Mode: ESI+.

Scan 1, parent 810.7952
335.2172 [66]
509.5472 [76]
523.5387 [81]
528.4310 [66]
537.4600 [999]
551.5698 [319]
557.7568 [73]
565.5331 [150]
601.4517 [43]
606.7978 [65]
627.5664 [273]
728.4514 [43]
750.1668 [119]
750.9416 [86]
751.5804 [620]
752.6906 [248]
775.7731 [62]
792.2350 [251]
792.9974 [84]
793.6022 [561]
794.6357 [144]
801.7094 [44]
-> Ion formula probably C51H104NO5+. This scan alone may not settle the call. Some main peaks are unassigned, so the spectrum may be mixed. It comes off at 29.0 min.

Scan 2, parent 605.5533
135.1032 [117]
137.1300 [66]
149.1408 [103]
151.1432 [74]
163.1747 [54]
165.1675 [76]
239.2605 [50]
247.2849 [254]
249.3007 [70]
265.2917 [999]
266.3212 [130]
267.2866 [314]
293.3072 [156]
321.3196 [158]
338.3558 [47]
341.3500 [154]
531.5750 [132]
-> Ion formula probably C39H73O4+. Some main peaks are unassigned, so the spectrum may be mixed. It comes off at 28.7 min.

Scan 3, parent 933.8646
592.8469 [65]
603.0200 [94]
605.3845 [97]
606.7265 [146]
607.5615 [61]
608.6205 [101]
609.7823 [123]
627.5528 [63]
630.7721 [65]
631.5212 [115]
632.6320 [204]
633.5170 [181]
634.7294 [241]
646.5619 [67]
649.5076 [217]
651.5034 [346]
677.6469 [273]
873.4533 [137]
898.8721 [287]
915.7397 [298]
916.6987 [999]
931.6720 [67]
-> Ion formula probably C58H113N2O6+. This ion alone may not settle the call. It comes off at 28.9 min.

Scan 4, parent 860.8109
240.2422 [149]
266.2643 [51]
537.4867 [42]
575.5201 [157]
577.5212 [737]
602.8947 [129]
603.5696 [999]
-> Ion formula probably C55H106NO5+. It comes off at 28.9 min.

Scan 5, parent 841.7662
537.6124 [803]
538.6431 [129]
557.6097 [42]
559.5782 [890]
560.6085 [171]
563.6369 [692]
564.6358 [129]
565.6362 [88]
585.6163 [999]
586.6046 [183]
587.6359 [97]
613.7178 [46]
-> Ion formula probably C53H102NaO5+. This ion alone may not settle the call. It comes off at 29.0 min.

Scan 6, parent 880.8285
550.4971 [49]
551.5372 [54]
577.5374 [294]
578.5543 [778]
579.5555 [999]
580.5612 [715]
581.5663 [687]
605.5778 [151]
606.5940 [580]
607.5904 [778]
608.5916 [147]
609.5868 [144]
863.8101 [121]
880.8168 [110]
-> Ion formula probably C55H108NO6+. What was isolated is the M+2 isotope of that ion. It comes off at 28.8 min.

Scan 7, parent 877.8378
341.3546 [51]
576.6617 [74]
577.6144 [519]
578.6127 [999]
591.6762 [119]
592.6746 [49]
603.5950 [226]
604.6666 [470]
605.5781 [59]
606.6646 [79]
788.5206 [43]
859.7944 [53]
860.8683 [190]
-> Ion formula probably C55H109N2O5+. This scan alone may not settle the call. Estimated probability 0.76. It comes off at 29.0 min.

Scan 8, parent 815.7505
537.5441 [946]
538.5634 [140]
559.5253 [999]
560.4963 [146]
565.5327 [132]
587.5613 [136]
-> Ion formula probably C51H100NaO5+. This ion alone may not settle the call. It comes off at 29.1 min.

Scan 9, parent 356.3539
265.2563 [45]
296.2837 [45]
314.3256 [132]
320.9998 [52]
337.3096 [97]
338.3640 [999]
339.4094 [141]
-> Ion formula probably C22H46NO2+. Some main peaks are unassigned, so the spectrum may be mixed. It comes off at 28.8 min.

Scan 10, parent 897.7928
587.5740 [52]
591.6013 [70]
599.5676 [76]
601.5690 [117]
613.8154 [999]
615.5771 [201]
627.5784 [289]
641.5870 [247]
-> Ion formula probably C56H106NaO6+. This ion alone may not settle the call. It comes off at 28.9 min.

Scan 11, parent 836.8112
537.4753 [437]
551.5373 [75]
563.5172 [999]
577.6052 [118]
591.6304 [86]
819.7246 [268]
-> Ion formula probably C53H106NO5+. Some main peaks are unassigned, so the spectrum may be mixed. It comes off at 29.0 min.

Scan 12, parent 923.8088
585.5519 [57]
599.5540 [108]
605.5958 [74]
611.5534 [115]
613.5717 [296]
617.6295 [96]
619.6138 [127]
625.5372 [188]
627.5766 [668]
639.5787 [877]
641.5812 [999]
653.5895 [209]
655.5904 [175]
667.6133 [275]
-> Ion formula probably C58H108NaO6+. This ion alone may not settle the call. It comes off at 29.0 min.

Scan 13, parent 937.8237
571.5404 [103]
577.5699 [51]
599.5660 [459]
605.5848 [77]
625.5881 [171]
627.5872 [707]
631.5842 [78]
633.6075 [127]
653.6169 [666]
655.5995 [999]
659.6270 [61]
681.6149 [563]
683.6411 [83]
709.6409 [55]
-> The ion is C59H110NaO6+. This scan alone may not settle the call. It comes off at 29.1 min.

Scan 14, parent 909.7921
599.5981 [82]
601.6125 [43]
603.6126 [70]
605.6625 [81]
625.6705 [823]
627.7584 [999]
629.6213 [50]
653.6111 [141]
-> The ion is C57H106NaO6+. This scan alone may not settle the call. It comes off at 28.8 min.

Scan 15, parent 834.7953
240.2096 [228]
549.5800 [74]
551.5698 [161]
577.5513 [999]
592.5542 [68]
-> Ion formula probably C53H104NO5+. It comes off at 28.9 min.

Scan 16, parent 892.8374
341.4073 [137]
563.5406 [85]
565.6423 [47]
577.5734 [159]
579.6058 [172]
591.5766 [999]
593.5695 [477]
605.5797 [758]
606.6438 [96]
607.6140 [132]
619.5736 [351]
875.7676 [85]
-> The ion is C56H110NO6+. Likely class: Glycerolipids. This scan alone may not settle the call. Estimated probability 0.94. It comes off at 29.0 min.

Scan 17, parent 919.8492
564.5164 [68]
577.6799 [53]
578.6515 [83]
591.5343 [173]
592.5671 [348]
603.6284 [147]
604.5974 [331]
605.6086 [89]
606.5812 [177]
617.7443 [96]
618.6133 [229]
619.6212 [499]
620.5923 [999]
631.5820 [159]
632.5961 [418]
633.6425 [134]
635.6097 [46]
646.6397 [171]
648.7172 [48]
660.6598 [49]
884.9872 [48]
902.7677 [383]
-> Ion formula probably C57H111N2O6+. This ion alone may not settle the call. It comes off at 28.8 min.

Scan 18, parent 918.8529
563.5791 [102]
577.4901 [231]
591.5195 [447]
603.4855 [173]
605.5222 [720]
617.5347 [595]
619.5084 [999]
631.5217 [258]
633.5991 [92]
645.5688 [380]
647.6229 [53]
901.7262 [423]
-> Ion formula probably C58H112NO6+. Some main peaks are unassigned, so the spectrum may be mixed. It comes off at 28.9 min.

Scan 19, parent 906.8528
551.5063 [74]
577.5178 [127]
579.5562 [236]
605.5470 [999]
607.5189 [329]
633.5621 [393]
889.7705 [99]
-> Ion formula probably C57H112NO6+. This scan alone may not settle the call. It comes off at 29.1 min.

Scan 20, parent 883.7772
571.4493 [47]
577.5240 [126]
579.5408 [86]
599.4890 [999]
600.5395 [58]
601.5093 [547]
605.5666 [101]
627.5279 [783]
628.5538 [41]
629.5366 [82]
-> The ion is C55H104NaO6+. This scan alone may not settle the call. It comes off at 28.8 min.

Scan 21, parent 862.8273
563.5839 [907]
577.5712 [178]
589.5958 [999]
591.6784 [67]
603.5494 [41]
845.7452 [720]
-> Ion formula probably C55H108NO5+. This scan alone may not settle the call. It comes off at 29.0 min.

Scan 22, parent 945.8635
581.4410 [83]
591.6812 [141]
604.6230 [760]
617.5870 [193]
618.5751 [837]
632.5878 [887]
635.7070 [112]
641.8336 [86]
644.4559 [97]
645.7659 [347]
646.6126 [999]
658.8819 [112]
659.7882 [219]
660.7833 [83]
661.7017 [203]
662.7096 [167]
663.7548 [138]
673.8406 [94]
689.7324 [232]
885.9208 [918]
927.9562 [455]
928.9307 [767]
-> Ion formula probably C59H113N2O6+. This ion alone may not settle the call. It comes off at 28.8 min.

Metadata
Sample origin: Homo sapiens
MS platform: LTQ Orbitrap Velos
Study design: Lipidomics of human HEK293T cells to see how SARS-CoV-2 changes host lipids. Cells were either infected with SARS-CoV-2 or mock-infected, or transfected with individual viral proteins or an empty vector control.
Run details: time: 48 h; treatment: viral protein NSP5 plasmid; material: cells; strain: HEK293T
Project: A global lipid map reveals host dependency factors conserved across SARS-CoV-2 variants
